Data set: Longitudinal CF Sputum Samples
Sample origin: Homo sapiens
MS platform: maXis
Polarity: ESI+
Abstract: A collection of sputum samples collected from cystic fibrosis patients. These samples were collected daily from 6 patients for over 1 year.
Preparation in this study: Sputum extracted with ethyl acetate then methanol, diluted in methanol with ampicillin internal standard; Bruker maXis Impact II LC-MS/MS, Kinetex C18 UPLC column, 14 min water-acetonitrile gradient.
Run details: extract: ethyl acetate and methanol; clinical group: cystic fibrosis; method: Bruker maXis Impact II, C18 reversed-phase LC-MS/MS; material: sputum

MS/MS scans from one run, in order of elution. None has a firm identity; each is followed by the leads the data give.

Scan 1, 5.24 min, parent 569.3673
mz 440.3232 abund 1278 = C22H42N5O4+ | mz 355.2341 abund 1625 = C17H31N4O4+ | mz 342.2061 abund 1373 | mz 256.1638 abund 773 = C12H22N3O3+ | mz 243.1492 abund 749 = C15H19N2O+ | mz 242.1505 abund 4275 = C11H20N3O3+ | mz 230.1563 abund 1069 | mz 229.1540 abund 7764 = C11H21N2O3+ | mz 229.1172 abund 3569 | mz 228.1713 abund 2012 | mz 214.1553 abund 1810 = C10H20N3O2+ | mz 202.1240 abund 966 | mz 201.1223 abund 10000 = C9H17N2O3+ | mz 197.1281 abund 892 = C10H17N2O2+ | mz 131.1147 abund 907 | mz 129.0995 abund 5229 | mz 86.0915 abund 3733 | mz 70.0594 abund 1147
Call: Likely formula C27H48N6O7 ([M+H]+, ion C27H49N6O7+). Estimated probability 0.71.

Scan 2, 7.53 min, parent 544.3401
mz 544.3413 abund 1261 = C28H51NO7P+ (precursor) | mz 526.3400 abund 453 | mz 483.2528 abund 1261 | mz 337.1642 abund 498 | mz 335.1827 abund 483 | mz 267.1209 abund 544 | mz 258.1070 abund 498 = C8H21NO6P+ | mz 195.1017 abund 582 = C11H15O3+ | mz 184.0710 abund 10000 | mz 137.0560 abund 1193 | mz 124.9933 abund 808 | mz 123.0376 abund 831 | mz 104.1026 abund 4495 | mz 98.9791 abund 521 | mz 95.0830 abund 566 | mz 86.0924 abund 997
Call: Composition C28H51NO7P+; not identified further. A better scan would help confirm this. Estimated probability 0.98.

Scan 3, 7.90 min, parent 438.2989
mz 284.2963 abund 2052 = C18H38NO+ | mz 267.2882 abund 1700 | mz 266.2843 abund 10000 = C18H36N+ | mz 155.0080 abund 875 | mz 97.0601 abund 401 | mz 84.0758 abund 417
Call: Tentative composition C21H45NO6P+. Another ion of the same compound would help confirm this. Estimated probability 0.55.

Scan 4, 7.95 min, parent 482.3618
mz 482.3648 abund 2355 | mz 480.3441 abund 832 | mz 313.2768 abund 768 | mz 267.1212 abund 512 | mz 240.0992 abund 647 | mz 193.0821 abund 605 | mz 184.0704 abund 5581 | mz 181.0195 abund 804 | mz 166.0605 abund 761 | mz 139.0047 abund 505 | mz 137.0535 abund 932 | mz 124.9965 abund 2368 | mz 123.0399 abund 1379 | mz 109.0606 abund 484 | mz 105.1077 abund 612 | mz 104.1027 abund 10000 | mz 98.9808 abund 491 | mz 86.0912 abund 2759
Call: Composition C24H53NO6P+; not identified further. A better scan would help confirm this. Much of the strong signal is not assigned to this ion.

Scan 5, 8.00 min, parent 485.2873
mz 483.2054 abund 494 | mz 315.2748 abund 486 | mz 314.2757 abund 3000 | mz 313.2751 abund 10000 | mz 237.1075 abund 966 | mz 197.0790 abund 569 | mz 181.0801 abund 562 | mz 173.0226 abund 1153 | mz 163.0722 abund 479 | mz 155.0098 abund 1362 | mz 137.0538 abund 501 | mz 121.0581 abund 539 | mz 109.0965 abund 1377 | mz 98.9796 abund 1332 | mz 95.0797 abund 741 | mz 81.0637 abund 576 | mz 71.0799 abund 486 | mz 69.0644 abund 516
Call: Tentative composition C29H41O6+. Another ion of the same compound would help confirm this.

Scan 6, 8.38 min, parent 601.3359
mz 342.3116 abund 1304 | mz 341.3071 abund 10000 = C21H41O3+ | mz 335.0790 abund 411 | mz 267.1223 abund 453 = C14H19O5+ | mz 261.0370 abund 432 | mz 223.0941 abund 523 = C12H15O4+ | mz 209.0736 abund 502 | mz 181.0828 abund 404 | mz 173.0186 abund 502 | mz 165.0515 abund 495 | mz 155.0088 abund 1694 = C3H8O5P+ | mz 137.0544 abund 404 | mz 123.0760 abund 439 | mz 123.0381 abund 586 | mz 121.0580 abund 488 | mz 109.1014 abund 627 = C8H13+ | mz 98.9809 abund 1074 | mz 85.0954 abund 635
Call: A weak lead: LPI 18:0, C27H53O12P, [M+H]+. Estimated probability 0.52.

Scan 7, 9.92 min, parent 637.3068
mz 637.3044 abund 1694 = C33H51O8P2+ (precursor) | mz 583.2505 abund 516 | mz 582.2480 abund 3303 | mz 581.2433 abund 10000 = C29H43O8P2+ loss of C4H8 | mz 526.1853 abund 1338 | mz 525.1813 abund 4729 = C25H35O8P2+ | mz 469.1187 abund 1194 = C21H27O8P2+ | mz 394.0908 abund 1200 | mz 393.0870 abund 6758 = C15H23O8P2+ | mz 338.0262 abund 798 | mz 337.0237 abund 6504 | mz 295.1117 abund 446 = C22H15O+ | mz 239.0469 abund 784 | mz 147.1139 abund 1495
Call: Tentative composition C33H51O8P2+. Estimated probability 0.58.
Structure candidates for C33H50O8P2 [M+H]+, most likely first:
  CC(C)(C)c1ccc(OP2(=O)OCC3(CO2)COP(=O)(Oc2ccc(C(C)(C)C)cc2C(C)(C)C)OC3)c(C(C)(C)C)c1 47%
  not listed 53%

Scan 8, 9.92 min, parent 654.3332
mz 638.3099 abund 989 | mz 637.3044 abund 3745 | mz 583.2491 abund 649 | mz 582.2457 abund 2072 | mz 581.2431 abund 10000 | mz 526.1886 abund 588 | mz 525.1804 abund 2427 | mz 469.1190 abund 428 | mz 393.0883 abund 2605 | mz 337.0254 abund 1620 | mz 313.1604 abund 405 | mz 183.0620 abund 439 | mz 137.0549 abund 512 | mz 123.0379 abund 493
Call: Neutral losses: NH3 to 637.3044. Candidate ion formulas, none certain: C35H48N3O9+ (91% of fragment height).

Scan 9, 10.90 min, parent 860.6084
mz 519.5042 abund 1277 | mz 518.4934 abund 3274 = C34H64NO2+ | mz 500.4833 abund 594 = C34H62NO+ | mz 497.2434 abund 696 | mz 488.4870 abund 594 | mz 439.2005 abund 568 | mz 281.2708 abund 581 | mz 280.2615 abund 1902 = C18H34NO+ | mz 264.2681 abund 817 = C18H34N+ | mz 263.2567 abund 1838 | mz 262.2526 abund 10000 = C18H32N+ | mz 250.2520 abund 1040 = C17H32N+ | mz 221.1090 abund 612 | mz 211.0935 abund 562 | mz 184.0710 abund 2489 | mz 181.0809 abund 689 | mz 137.0539 abund 746 | mz 123.0390 abund 894
Call: A weak lead: Hex2Cer 34:2;O2, C46H85NO13, [M+H]+. Estimated probability 0.71.

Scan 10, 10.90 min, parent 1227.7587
mz 521.5146 abund 554 | mz 520.5095 abund 1301 | mz 367.1443 abund 1362 | mz 366.1395 abund 10000 = C14H24NO10+ | mz 264.2685 abund 596 = C18H34N+ | mz 204.0849 abund 1525 = C8H14NO5+ | mz 186.0754 abund 672 = C8H12NO4+ | mz 184.0726 abund 490 | mz 168.0629 abund 2418 | mz 138.0517 abund 1030
Call: [M+H]+ of C60H110N2O23; a weak lead is CCCCCCCCCCCCCC=CC(O)C(COC1OC(CO)C(OC2OC(CO)C(OC3OC(CO)C(O)C(O)C3NC(C)=O)C(OC3OC(CO)C(O)C(O)C3O)C2O)C(O)C1O)NC(=O)CCCCCCCCCCCCCCC or something close to it. Estimated probability 0.52.

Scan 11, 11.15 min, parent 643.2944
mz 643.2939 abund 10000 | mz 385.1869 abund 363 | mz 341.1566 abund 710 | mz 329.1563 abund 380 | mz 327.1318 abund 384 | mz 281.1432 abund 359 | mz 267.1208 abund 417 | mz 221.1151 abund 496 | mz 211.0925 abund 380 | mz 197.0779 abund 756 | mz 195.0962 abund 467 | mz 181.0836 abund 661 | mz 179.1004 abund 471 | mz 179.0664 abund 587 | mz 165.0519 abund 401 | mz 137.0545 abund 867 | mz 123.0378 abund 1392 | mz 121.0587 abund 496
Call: Tentative composition C33H50NaO7P2+. Another ion of the same compound would help confirm this.

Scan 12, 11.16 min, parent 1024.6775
mz 754.5300 abund 493 = C38H76NO13+ | mz 728.5254 abund 530 = C40H74NO10+ | mz 695.4653 abund 552 | mz 521.5167 abund 2401 | mz 520.5100 abund 5503 | mz 503.5020 abund 721 | mz 502.4974 abund 1178 = C34H64NO+ | mz 309.1315 abund 537 = C16H21O6+ | mz 282.2790 abund 3108 = C18H36NO+ | mz 267.1237 abund 523 = C14H19O5+ | mz 265.2727 abund 2460 | mz 264.2679 abund 10000 = C18H34N+ | mz 253.1051 abund 582 = C13H17O5+ | mz 252.2699 abund 1002 = C17H34N+ | mz 237.1129 abund 523 = C13H17O4+ | mz 197.0743 abund 486 | mz 184.0686 abund 634 | mz 123.0394 abund 537
Call: Likely formula C52H97NO18 ([M+H]+, ion C52H98NO18+). Class: Sphingolipids. Estimated probability 0.95.
Structure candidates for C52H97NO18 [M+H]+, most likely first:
  CCCCCCCCCCCCCC=CC(O)C(COC1OC(CO)C(OC2OC(CO)C(OC3OC(CO)C(O)C(O)C3O)C(O)C2O)C(O)C1O)NC(=O)CCCCCCCCCCCCCCC 30%
  iGb3Cer d18:1/16:0, CCCCCCCCCCCCCC=CC(O)C(COC1OC(CO)C(OC2OC(CO)C(O)C(OC3OC(CO)C(O)C(O)C3O)C2O)C(O)C1O)NC(=O)CCCCCCCCCCCCCCC 16%
  CCCCCCCCCCCCCC=CC(O)C(COC1OC(COC2OC(COC3OC(CO)C(O)C(O)C3O)C(O)C(O)C2O)C(O)C(O)C1O)NC(=O)CCCCCCCCCCCCCCC 7%
  not listed 47%

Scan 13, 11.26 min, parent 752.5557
mz 697.4791 abund 1503 | mz 695.4631 abund 1343 | mz 573.4825 abund 2098 | mz 572.4819 abund 1149 | mz 571.4727 abund 2893 = C37H63O4+ | mz 551.5026 abund 2444 = C35H67O4+ | mz 550.5005 abund 1302 = C38H64NO+ | mz 549.4891 abund 2791 | mz 389.3073 abund 1222 | mz 255.1231 abund 1552 | mz 209.0815 abund 1037 = C11H13O4+ | mz 185.0768 abund 989 | mz 184.0710 abund 8481 | mz 146.9784 abund 10000 | mz 137.0559 abund 1632 | mz 123.0389 abund 1632 | mz 119.0810 abund 1061 | mz 86.0910 abund 1536
Call: Tentative composition C43H79NO7P+. Estimated probability 0.66.

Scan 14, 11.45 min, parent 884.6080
mz 884.6074 abund 10000 = C46H87NNaO13+ (precursor) | mz 722.5432 abund 150 = C38H76NO11+ | mz 443.2225 abund 109 | mz 387.1997 abund 154 | mz 353.1683 abund 99 | mz 347.0938 abund 264 | mz 335.2247 abund 108 | mz 323.1456 abund 125 | mz 253.1047 abund 108 | mz 251.0795 abund 100 | mz 223.0923 abund 124 = C10H16NaO4+ | mz 211.0980 abund 108 | mz 209.0820 abund 190 = C11H13O4+ | mz 197.0744 abund 111 | mz 195.0941 abund 135 | mz 184.0684 abund 292 | mz 137.0525 abund 167 | mz 123.0388 abund 284
Call: Tentative composition C46H87NNaO13+. A better scan would help confirm this. Estimated probability 0.74.

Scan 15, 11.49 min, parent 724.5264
mz 367.1739 abund 1862 | mz 365.1873 abund 1042 | mz 362.2773 abund 1567 | mz 361.2718 abund 2778 = C23H37O3+ | mz 325.1593 abund 1122 = C24H21O+ | mz 295.1560 abund 1015 | mz 255.1190 abund 1211 | mz 253.1017 abund 1069 = C20H13+ | mz 237.1079 abund 1273 | mz 211.0949 abund 1104 = C11H15O4+ | mz 209.0787 abund 1371 = C11H13O4+ | mz 195.0978 abund 1621 | mz 193.0813 abund 1193 | mz 184.0731 abund 10000 | mz 179.0663 abund 1158 | mz 137.0568 abund 1674 | mz 123.0379 abund 2573 | mz 109.0980 abund 926
Call: Tentative composition C41H75NO7P+. Class: Glycerophospholipids. Estimated probability 0.76.

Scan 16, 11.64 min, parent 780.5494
mz 780.5490 abund 576 = C42H80NNaO8P+ (precursor) | mz 723.4891 abund 458 = C39H73NaO8P+ loss of C3H7N | mz 722.4934 abund 425 | mz 721.4677 abund 557 | mz 599.5096 abund 975 | mz 597.4912 abund 1282 | mz 577.5203 abund 423 | mz 576.5104 abund 406 | mz 575.5024 abund 784 | mz 207.0984 abund 507 = C10H16NaO3+ | mz 185.0732 abund 507 | mz 184.0716 abund 10000 | mz 146.9801 abund 1969 = C2H5NaO4P+ | mz 123.0389 abund 584 | mz 86.0924 abund 623
Call: Tentative composition C42H80NNaO8P+. Estimated probability 0.62.

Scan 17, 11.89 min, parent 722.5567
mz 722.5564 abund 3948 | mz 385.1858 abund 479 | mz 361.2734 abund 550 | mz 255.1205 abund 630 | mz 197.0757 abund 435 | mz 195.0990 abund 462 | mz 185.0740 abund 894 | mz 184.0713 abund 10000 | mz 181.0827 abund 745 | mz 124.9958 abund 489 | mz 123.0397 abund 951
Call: Tentative composition C39H79NO8P+. The selected precursor is its M+2 isotope peak. Estimated probability 0.50.

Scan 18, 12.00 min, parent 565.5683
mz 565.5690 abund 702 = C36H73N2O2+ (precursor) | mz 327.3360 abund 1450 = C20H43N2O+ | mz 325.1557 abund 509 | mz 311.3149 abund 1432 | mz 310.3106 abund 9048 = C20H40NO+ | mz 309.3264 abund 1149 = C20H41N2+ | mz 299.3047 abund 1366 = C18H39N2O+ | mz 283.2824 abund 2751 | mz 282.2789 abund 10000 = C18H36NO+ | mz 281.2961 abund 1050 = C18H37N2+ | mz 279.1544 abund 513 | mz 265.1050 abund 532 | mz 263.1227 abund 702 | mz 251.0910 abund 608 | mz 209.0749 abund 933 | mz 193.0826 abund 834 | mz 181.0785 abund 782 | mz 123.0374 abund 806
Call: [M+H]+ of C36H72N2O2; a weak lead is N-[2-(hexadecanoylamino)ethyl]octadecanamide, CCCCCCCCCCCCCCCCCC(=O)NCCNC(=O)CCCCCCCCCCCCCCC or something close to it. A better scan would help confirm this. Estimated probability 0.69.
Structure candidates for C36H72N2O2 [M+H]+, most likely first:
  N-[2-(hexadecanoylamino)ethyl]octadecanamide, CCCCCCCCCCCCCCCCCC(=O)NCCNC(=O)CCCCCCCCCCCCCCC 69%
  not listed 31%

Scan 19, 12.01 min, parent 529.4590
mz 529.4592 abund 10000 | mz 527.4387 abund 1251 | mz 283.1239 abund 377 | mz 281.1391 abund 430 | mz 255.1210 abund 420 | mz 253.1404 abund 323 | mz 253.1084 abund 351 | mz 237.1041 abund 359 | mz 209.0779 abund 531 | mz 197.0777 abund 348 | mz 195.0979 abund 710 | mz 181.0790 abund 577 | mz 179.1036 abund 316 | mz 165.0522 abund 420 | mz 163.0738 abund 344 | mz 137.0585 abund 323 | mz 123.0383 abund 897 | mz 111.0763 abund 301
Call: Composition C33H62NaO3+; not identified further. Another ion of the same compound would help confirm this.

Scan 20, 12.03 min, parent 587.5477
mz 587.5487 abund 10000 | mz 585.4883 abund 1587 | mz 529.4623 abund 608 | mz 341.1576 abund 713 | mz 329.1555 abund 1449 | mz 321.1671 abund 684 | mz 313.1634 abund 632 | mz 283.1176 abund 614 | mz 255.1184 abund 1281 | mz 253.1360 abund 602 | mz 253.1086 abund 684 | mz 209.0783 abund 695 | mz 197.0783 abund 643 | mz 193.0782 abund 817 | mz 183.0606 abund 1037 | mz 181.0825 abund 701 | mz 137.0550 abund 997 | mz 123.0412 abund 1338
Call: Tentative composition C36H72N2NaO2+. Another ion of the same compound would help confirm this.

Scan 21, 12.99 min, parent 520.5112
mz 518.3906 abund 770 | mz 517.3848 abund 1285 | mz 307.1489 abund 714 | mz 293.1337 abund 804 | mz 283.2823 abund 566 | mz 282.2794 abund 1354 = C18H36NO+ | mz 279.1191 abund 997 | mz 277.1388 abund 629 | mz 277.1055 abund 827 | mz 265.2723 abund 1886 | mz 264.2682 abund 10000 = C18H34N+ | mz 255.1174 abund 827 | mz 252.2693 abund 634 = C17H34N+ | mz 237.1171 abund 679 | mz 223.0933 abund 555 | mz 181.0824 abund 702 | mz 177.0892 abund 589 | mz 123.0385 abund 1783
Call: Tentative composition C34H66NO2+. Class: Sphingolipids. Estimated probability 0.89.

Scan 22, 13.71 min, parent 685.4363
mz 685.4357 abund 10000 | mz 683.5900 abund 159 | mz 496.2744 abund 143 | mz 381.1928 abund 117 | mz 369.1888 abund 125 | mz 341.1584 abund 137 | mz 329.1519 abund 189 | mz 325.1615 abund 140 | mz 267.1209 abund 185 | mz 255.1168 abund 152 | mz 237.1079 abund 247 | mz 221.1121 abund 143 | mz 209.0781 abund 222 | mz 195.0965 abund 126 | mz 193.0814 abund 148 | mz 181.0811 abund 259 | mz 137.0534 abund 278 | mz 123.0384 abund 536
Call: Tentative composition C42H63NaO4P+. Another ion of the same compound would help confirm this.

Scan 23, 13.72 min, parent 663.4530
mz 663.4532 abund 1077 = C42H64O4P+ (precursor) | mz 607.3878 abund 2075 = C38H56O4P+ loss of C4H8 | mz 552.3378 abund 1774 | mz 551.3297 abund 5249 = C34H48O4P+ | mz 496.2711 abund 3359 | mz 495.2660 abund 10000 = C30H40O4P+ | mz 440.2065 abund 1163 | mz 439.2026 abund 4329 = C26H32O4P+ | mz 383.1401 abund 1572 = C22H24O4P+ | mz 363.1675 abund 833 | mz 329.1587 abund 1141 | mz 307.1504 abund 897 | mz 255.1230 abund 718 | mz 235.1308 abund 833 | mz 195.0981 abund 840 | mz 137.0529 abund 2369 | mz 123.0397 abund 1580 | mz 121.0589 abund 1012
Call: Likely Tris(2,4-di-tert-butylphenyl)phosphate, CC(C)(C)c1ccc(OP(=O)(Oc2ccc(C(C)(C)C)cc2C(C)(C)C)Oc2ccc(C(C)(C)C)cc2C(C)(C)C)c(C(C)(C)C)c1 or a close isomer (C42H63O4P, [M+H]+). A better scan would help confirm this. Estimated probability 0.71.
Structure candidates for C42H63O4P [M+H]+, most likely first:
  Tris(2,4-di-tert-butylphenyl)phosphate, CC(C)(C)c1ccc(OP(=O)(Oc2ccc(C(C)(C)C)cc2C(C)(C)C)Oc2ccc(C(C)(C)C)cc2C(C)(C)C)c(C(C)(C)C)c1 42%
  tris(2,5-ditert-butylphenyl) phosphate, CC(C)(C)c1ccc(C(C)(C)C)c(OP(=O)(Oc2cc(C(C)(C)C)ccc2C(C)(C)C)Oc2cc(C(C)(C)C)ccc2C(C)(C)C)c1 4%
  tris(2,6-ditert-butylphenyl) phosphate, CC(C)(C)c1cccc(C(C)(C)C)c1OP(=O)(Oc1c(C(C)(C)C)cccc1C(C)(C)C)Oc1c(C(C)(C)C)cccc1C(C)(C)C 3%
  not listed 51%

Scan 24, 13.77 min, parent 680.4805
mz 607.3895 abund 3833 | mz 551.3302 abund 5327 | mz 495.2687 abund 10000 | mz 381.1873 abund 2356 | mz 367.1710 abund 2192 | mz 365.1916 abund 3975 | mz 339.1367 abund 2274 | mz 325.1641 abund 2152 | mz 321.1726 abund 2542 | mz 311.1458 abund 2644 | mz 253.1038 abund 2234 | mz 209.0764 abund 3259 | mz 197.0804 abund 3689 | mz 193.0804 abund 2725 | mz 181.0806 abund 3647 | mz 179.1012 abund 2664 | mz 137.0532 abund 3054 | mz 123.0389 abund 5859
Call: Tentative composition C42H67NO4P+. A better scan would help confirm this.
